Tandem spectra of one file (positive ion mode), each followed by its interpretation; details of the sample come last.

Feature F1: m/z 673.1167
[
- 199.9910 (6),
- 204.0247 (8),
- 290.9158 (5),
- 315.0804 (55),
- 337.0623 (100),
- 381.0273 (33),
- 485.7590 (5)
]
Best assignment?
Possibly a dimer of the ion at 337.0623. Ranked ion formulas (unconfirmed): C21H31N4O17P2+ (score 0.09, explains 93%). RT = 0.3 min

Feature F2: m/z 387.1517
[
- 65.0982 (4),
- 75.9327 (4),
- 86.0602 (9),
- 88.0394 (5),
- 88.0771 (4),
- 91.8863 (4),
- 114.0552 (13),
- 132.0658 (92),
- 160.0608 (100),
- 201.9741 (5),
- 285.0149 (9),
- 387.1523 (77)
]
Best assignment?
Ranked ion formulas (unconfirmed): C15H23N4O8+ (score 0.32, explains 74%). RT = 0.4 min

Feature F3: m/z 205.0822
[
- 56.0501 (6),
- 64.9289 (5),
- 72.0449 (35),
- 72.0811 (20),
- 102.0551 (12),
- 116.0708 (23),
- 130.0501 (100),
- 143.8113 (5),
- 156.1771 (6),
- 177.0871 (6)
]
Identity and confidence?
Ion C7H13N2O5+, likely [M+H]+ of C7H12N2O5; structure open. Class: Carboxylic acids and derivatives. (p = 0.85). RT = 0.5 min.
Assigned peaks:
- 56.0501 C3H6N+ loss of C4H7NO5
- 72.0449 C3H6NO+ loss of C4H7NO4
- 72.0811 C4H10N+ loss of C3H3NO5
- 102.0551 C4H8NO2+ loss of C3H5NO3
- 116.0708 C5H10NO2+ loss of C2H3NO3
- 130.0501 C5H8NO3+ loss of C2H5NO2
- 177.0871 C6H13N2O4+ loss of CO

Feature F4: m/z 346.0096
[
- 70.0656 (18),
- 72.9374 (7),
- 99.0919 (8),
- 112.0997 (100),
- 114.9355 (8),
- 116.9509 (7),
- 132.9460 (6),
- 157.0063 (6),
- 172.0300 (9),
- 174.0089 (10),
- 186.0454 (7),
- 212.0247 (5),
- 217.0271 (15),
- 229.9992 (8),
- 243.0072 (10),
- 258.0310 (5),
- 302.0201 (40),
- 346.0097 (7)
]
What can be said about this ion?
Mass differences fit CO2 to 302.0201. RT = 0.9 min

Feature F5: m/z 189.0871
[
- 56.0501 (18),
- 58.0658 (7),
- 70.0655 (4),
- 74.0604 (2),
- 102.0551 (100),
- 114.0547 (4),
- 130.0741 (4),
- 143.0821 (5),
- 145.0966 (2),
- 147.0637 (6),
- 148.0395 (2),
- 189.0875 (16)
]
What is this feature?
Tentatively 2-[3-(carboxymethyl)imidazolidin-1-yl]acetic acid, O=C(O)CN1CCN(CC(=O)O)C1 (C7H12N2O4, [M+H]+). Class: Carboxylic acids and derivatives. (p = 0.62). RT = 1.2 min.
Assigned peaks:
- 56.0501 C3H6N+ loss of C4H7NO4
- 58.0658 C3H8N+ loss of C4H5NO4
- 70.0655 C4H8N+ loss of C3H5NO4
- 102.0551 C4H8NO2+ loss of C3H5NO2
- 143.0821 C6H11N2O2+ loss of CH2O2
- 189.0875 C7H13N2O4+ precursor
Chance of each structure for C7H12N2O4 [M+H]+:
- 2-[3-(carboxymethyl)imidazolidin-1-yl]acetic acid, O=C(O)CN1CCN(CC(=O)O)C1: 0.62
- something else: 0.38

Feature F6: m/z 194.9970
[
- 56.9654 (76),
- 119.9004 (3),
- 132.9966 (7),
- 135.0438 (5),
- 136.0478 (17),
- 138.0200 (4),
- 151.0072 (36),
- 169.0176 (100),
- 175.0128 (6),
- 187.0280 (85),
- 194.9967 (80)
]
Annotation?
Reads as calcium adduct ion (CaC7H7O4+). (p = 0.65). RT = 2.2 min

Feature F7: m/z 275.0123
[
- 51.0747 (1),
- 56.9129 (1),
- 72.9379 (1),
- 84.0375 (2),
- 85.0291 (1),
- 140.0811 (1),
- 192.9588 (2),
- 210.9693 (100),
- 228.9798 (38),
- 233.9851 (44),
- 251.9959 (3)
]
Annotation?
Likely inorganic or metal-containing ion. (p = 0.80). RT = 2.2 min

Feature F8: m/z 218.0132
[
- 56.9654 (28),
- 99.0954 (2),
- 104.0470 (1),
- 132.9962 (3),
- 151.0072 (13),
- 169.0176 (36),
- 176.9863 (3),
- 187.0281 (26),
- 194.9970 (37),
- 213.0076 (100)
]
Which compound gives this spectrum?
Likely metal adduct ion. (p = 0.81). RT = 2.2 min

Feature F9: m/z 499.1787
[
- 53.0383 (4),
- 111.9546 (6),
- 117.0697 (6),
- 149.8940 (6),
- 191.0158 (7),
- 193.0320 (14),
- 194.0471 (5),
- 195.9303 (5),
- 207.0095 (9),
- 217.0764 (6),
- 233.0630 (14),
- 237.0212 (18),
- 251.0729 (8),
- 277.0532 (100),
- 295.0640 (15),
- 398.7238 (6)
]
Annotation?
Unassigned. RT = 2.4 min

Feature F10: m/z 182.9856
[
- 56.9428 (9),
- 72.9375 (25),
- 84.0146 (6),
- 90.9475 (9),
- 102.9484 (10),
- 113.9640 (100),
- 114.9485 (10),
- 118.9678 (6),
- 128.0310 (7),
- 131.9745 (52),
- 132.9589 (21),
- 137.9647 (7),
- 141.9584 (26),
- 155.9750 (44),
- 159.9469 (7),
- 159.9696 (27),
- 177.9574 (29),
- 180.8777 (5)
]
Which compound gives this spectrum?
Likely inorganic or metal-containing ion. (p = 0.80). RT = 2.4 min

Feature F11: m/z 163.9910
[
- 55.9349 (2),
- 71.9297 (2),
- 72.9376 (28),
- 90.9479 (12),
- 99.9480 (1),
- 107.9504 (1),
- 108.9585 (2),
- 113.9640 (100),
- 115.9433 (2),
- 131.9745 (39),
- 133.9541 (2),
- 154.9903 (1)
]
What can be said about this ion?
Likely inorganic or metal-containing ion. (p = 0.80). RT = 3.1 min

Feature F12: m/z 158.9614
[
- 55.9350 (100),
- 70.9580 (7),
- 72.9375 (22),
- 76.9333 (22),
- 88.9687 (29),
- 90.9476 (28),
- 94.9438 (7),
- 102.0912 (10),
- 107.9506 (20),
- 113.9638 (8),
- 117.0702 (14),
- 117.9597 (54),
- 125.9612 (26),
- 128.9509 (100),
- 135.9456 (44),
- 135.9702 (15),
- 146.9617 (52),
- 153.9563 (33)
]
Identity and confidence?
Likely inorganic or metal-containing ion. (p = 0.80). RT = 3.4 min

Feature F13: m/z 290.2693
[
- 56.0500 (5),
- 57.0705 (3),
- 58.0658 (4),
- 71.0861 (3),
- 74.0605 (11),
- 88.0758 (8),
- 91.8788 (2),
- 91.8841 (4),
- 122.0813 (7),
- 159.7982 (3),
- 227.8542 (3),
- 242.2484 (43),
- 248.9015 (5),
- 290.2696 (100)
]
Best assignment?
Ion C16H36NO3+, likely [M+H]+ of C16H35NO3; structure open. (p = 0.87). RT = 3.8 min.
Assigned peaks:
- 56.0500 C3H6N+
- 57.0705 C4H9+
- 58.0658 C3H8N+
- 71.0861 C5H11+
- 74.0605 C3H8NO+
- 88.0758 C4H10NO+
- 122.0813 C4H12NO3+ loss of C12H24
- 242.2484 C15H32NO+ loss of CH4O2
- 290.2696 C16H36NO3+ precursor
Chance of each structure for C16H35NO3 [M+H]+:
- N,N-bis(2-hydroxyethyl)dodecan-1-amine oxide, CCCCCCCCCCCC[N+]([O-])(CCO)CCO: 0.49
- something else: 0.51

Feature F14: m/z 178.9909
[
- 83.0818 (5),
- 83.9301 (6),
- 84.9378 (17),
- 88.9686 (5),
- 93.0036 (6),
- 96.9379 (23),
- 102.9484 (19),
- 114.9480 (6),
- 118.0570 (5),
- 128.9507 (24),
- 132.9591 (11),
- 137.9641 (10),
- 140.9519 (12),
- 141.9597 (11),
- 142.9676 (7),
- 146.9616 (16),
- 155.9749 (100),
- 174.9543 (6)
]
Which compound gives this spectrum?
Likely inorganic or metal-containing ion. (p = 0.80). RT = 3.9 min

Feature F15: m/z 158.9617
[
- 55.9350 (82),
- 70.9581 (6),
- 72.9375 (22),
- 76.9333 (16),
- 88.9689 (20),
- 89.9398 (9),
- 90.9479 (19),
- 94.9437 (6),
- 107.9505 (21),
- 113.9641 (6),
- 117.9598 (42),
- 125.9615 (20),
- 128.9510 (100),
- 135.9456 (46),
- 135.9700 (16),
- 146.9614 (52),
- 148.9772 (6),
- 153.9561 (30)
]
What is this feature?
Likely inorganic or metal-containing ion. (p = 0.80). RT = 4.2 min

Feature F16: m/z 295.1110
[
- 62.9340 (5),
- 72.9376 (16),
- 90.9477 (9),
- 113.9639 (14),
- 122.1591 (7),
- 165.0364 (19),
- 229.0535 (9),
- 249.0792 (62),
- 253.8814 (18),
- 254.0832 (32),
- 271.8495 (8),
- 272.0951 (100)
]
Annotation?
Reads as iron adduct ion (FeC13H23N2O2+). (p = 0.70). RT = 4.2 min

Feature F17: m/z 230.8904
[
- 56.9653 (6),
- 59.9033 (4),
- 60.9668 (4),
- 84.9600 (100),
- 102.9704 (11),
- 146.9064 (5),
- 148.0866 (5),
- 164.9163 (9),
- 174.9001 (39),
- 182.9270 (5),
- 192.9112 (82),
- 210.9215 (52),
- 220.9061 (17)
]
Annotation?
Likely inorganic or metal-containing ion. (p = 0.80). RT = 4.4 min

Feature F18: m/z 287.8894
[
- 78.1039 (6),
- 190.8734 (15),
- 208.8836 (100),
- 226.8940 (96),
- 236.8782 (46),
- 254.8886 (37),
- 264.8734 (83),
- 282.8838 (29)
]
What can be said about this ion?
Likely inorganic or metal-containing ion. (p = 0.80). RT = 4.6 min

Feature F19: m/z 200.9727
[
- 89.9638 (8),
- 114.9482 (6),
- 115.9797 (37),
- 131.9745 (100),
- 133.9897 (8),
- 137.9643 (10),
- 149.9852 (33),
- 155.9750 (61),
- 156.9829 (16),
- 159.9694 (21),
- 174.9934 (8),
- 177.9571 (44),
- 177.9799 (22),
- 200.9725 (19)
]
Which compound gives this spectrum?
Likely inorganic or metal-containing ion. (p = 0.80). RT = 4.8 min

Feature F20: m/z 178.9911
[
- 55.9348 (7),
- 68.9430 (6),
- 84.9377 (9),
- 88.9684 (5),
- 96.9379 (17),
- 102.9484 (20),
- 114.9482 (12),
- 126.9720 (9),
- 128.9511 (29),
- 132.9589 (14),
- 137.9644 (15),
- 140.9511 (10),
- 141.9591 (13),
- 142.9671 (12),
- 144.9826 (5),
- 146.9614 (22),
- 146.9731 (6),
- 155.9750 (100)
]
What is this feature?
Likely inorganic or metal-containing ion. (p = 0.80). RT = 4.9 min

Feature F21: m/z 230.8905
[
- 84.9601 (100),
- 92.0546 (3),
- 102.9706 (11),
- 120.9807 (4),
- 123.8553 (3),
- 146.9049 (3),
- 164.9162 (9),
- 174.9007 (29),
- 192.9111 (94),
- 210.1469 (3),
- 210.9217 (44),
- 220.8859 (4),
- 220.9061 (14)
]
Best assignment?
Likely inorganic or metal-containing ion. (p = 0.80). RT = 5.2 min

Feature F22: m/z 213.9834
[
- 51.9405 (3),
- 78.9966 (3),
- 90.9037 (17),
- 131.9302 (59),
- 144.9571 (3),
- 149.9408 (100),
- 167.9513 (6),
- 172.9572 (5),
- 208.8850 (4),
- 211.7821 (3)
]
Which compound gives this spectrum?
Likely inorganic or metal-containing ion. (p = 0.80). RT = 5.2 min

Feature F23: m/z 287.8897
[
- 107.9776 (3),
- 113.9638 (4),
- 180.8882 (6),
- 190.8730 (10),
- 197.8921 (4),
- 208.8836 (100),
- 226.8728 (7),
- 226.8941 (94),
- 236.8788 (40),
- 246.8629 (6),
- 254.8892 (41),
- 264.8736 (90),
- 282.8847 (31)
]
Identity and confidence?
Likely inorganic or metal-containing ion. (p = 0.80). RT = 5.3 min

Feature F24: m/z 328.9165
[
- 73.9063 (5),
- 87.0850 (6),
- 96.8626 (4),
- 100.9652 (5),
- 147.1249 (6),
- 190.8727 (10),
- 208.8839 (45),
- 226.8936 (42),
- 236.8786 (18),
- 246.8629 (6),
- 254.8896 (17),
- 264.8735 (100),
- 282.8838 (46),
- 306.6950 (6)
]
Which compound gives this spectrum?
Likely inorganic or metal-containing ion. (p = 0.80). RT = 5.4 min

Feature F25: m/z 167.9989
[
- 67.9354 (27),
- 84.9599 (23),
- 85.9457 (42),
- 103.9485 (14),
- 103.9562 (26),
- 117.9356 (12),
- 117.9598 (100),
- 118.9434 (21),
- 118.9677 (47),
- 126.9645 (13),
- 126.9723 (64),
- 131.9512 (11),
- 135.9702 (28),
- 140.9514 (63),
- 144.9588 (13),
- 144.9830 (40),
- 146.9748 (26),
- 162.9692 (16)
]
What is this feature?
Likely inorganic or metal-containing ion. (p = 0.80). RT = 5.4 min

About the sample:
Species: Homo sapiens
Mass spectrometer: Q Exactive
Study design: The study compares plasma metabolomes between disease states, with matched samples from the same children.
Preparation in this study: Plasma processed with Phree phospholipid removal kit (Phenomenex); Vanquish-Q Exactive, HESI positive mode; reverse phase C18 column, water-acetonitrile gradient with 0.1% formic acid.
Method: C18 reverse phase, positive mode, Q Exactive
Extract: methanol-water 4:1
Clinical group: Kawasaki disease, acute illness
Material: blood plasma
Study: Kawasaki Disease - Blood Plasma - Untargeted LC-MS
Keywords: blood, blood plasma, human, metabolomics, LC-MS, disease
